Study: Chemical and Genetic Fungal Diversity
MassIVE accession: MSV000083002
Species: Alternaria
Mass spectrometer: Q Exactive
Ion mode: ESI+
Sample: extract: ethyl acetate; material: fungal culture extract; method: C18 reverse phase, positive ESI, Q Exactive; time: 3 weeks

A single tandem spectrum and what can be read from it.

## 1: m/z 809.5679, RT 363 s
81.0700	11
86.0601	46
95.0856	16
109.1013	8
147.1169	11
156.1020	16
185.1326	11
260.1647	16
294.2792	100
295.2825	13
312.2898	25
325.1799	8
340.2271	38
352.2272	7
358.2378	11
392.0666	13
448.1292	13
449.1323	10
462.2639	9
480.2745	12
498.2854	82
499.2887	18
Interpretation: By mass alone: 156.1020 C8H14NO2+, 147.1169 C11H15+, 109.1013 C8H13+, 95.0856 C7H11+, 86.0601 C4H8NO+, 81.0700 C6H9+. No confident formula. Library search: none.
